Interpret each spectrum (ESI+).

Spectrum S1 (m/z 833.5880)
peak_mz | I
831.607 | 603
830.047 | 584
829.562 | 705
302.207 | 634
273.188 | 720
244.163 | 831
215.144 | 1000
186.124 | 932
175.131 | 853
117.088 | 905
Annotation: A weak lead: PC 40:7, C48H82NO8P, [M+H]+. The selected precursor is its M+1 isotope peak. Confidence 0.54. Retention 6.5 min.

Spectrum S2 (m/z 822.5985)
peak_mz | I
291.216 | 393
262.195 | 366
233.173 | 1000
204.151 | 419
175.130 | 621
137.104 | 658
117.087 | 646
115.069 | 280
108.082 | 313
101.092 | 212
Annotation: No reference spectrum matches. No confident formula. By mass alone: 108.082 C7H10N+. Retention 6.5 min.

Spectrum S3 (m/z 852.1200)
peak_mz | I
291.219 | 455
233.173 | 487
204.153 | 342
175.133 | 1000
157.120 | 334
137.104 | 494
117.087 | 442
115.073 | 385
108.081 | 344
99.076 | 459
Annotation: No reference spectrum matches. No confident formula. By mass alone: 108.081 C7H10N+. Retention 6.7 min.

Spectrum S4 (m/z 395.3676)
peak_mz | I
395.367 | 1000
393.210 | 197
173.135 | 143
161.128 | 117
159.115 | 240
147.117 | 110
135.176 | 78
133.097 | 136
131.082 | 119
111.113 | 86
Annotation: Tentative composition C29H47+. This scan alone may not settle the call. Retention 6.7 min.

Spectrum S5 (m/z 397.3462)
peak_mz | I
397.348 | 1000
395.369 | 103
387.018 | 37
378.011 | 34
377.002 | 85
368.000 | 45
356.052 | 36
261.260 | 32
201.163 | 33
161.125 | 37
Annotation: Tentative composition C28H45O+. This scan alone may not settle the call. Retention 6.8 min.

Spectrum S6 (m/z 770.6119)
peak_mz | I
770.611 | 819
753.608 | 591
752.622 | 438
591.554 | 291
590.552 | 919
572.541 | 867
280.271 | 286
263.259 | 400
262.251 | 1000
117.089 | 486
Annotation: Tentative composition C44H84NO9+. Confidence 0.81. Retention 7.0 min.
Peak assignments: 117.089: C6H13O2+; 262.251: C18H32N+; 572.541: C38H70NO2+; 590.552: C38H72NO3+; 770.611: C44H84NO9+ (precursor)

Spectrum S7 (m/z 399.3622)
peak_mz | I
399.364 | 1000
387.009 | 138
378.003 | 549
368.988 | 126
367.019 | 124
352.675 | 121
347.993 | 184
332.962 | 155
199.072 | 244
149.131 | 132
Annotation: Tentative composition C28H47O+. This scan alone may not settle the call. Much of the strong signal is not assigned to this ion. Retention 7.0 min.

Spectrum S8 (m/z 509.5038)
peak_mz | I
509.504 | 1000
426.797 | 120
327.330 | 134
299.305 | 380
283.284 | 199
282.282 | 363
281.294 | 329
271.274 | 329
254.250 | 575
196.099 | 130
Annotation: Ion formula C32H65N2O2+; adduct and structure open. This scan alone may not settle the call. Retention 7.0 min.

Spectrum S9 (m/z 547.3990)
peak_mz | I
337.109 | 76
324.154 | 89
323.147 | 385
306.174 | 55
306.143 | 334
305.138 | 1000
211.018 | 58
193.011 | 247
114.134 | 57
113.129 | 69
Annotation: C33H55O6+; most likely C33H54O6 as [M+H]+. No structure assigned. Class: Benzene and substituted derivatives. Confidence 0.93. Retention 7.2 min.
Candidates for C33H54O6 [M+H]+, with the chance of each: Tris(2-ethylhexyl)trimellitate, CCCCC(CC)COC(=O)c1ccc(C(=O)OCC(CC)CCCC)c(C(=O)OCC(CC)CCCC)c1, p=0.30; trioctyl benzene-1,2,4-tricarboxylate, CCCCCCCCOC(=O)c1ccc(C(=O)OCCCCCCCC)c(C(=O)OCCCCCCCC)c1, p=0.14; tris(6-methylheptyl) benzene-1,2,4-tricarboxylate, CC(C)CCCCCOC(=O)c1ccc(C(=O)OCCCCCC(C)C)c(C(=O)OCCCCCC(C)C)c1, p=0.09; trioctan-2-yl benzene-1,2,4-tricarboxylate, CCCCCCC(C)OC(=O)c1ccc(C(=O)OC(C)CCCCCC)c(C(=O)OC(C)CCCCCC)c1, p=0.04; not listed, p=0.43
Peak assignments: 193.011: C9H5O5+; 305.138: C17H21O5+; 323.147: C17H23O6+

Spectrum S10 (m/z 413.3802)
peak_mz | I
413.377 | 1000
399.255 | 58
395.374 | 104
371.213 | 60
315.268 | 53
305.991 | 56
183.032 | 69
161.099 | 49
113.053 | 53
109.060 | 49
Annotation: Tentative composition C29H49O+. This scan alone may not settle the call. Retention 7.2 min.

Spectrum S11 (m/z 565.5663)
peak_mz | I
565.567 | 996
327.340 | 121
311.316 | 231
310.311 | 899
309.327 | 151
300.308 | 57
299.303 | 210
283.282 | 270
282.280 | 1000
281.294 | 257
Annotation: Likely N-[2-(hexadecanoylamino)ethyl]octadecanamide, CCCCCCCCCCCCCCCCCC(=O)NCCNC(=O)CCCCCCCCCCCCCCC or a close isomer (C36H72N2O2, [M+H]+). Confidence 0.72. Retention 7.4 min.
Candidates for C36H72N2O2 [M+H]+, with the chance of each: N-[2-(hexadecanoylamino)ethyl]octadecanamide, CCCCCCCCCCCCCCCCCC(=O)NCCNC(=O)CCCCCCCCCCCCCCC, p=0.72; not listed, p=0.28
Peak assignments: 281.294: C18H37N2+; 282.280: C18H36NO+; 299.303: C18H39N2O+; 309.327: C20H41N2+; 310.311: C20H40NO+; 565.567: C36H73N2O2+ (precursor)

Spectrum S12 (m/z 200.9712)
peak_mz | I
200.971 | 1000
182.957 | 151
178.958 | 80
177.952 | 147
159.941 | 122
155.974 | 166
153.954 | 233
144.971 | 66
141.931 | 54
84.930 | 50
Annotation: Reads as inorganic or metal-containing ion. This scan alone may not settle the call. Confidence 0.78. Retention 7.5 min.

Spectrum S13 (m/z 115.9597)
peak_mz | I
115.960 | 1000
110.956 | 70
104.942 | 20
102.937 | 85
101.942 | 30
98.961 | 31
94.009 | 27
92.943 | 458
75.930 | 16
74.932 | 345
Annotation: Reads as inorganic or metal-containing ion. Confidence 0.80. Retention 7.5 min.

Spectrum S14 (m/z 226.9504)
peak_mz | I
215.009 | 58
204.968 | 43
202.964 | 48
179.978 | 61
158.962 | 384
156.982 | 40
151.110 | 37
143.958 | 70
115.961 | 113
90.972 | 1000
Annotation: Reads as salt cluster ion (C3HO4F3Na3+). This scan alone may not settle the call. Confidence 0.95. Retention 7.5 min.

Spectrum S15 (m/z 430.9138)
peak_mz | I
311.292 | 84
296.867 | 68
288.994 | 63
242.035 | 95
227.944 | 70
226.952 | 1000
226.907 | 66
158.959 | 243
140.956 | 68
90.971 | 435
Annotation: Reads as inorganic or metal-containing ion. Confidence 0.80. Retention 7.5 min.

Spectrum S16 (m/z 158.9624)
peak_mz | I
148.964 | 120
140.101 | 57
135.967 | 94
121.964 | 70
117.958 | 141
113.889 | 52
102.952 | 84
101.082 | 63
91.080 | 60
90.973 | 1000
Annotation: Reads as inorganic or metal-containing ion. Confidence 0.80. Retention 7.5 min.

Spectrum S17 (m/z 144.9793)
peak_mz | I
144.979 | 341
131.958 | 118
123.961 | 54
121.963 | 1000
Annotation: Reads as inorganic or metal-containing ion. This scan alone may not settle the call. Confidence 0.71. Retention 7.5 min.

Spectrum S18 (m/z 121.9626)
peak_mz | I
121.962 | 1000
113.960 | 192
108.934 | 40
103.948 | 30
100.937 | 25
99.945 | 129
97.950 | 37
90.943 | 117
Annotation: Reads as inorganic or metal-containing ion. This scan alone may not settle the call. Confidence 0.78. Retention 7.5 min.

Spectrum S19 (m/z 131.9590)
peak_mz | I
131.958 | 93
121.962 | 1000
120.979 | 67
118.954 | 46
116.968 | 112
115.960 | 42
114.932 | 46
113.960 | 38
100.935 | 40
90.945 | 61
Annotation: Reads as inorganic or metal-containing ion. This scan alone may not settle the call. Confidence 0.76. Retention 7.5 min.

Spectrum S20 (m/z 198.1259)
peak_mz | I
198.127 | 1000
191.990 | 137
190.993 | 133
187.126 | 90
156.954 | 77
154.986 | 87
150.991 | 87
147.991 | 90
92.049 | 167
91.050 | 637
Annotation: Ion formula C14H16N+; adduct and structure open. This scan alone may not settle the call. Retention 7.5 min.

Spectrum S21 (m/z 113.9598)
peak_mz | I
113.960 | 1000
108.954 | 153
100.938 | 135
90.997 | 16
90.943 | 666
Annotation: Reads as inorganic or metal-containing ion. This scan alone may not settle the call. Confidence 0.78. Retention 7.6 min.

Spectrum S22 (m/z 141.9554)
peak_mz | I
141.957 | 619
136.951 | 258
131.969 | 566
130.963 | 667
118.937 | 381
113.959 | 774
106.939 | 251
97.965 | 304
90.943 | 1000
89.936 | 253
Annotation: Reads as inorganic or metal-containing ion. Confidence 0.80. Retention 7.6 min.

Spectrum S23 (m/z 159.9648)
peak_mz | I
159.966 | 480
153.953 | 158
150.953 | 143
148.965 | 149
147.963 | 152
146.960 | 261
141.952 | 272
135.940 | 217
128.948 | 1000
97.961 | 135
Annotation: Reads as inorganic or metal-containing ion. This scan alone may not settle the call. Confidence 0.78. Retention 7.6 min.

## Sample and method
Organism or sample type: Homo sapiens
Acquired on: maXis
Run details: material: skin; clinical group: healthy
Study: DrugMetabolism
Tags: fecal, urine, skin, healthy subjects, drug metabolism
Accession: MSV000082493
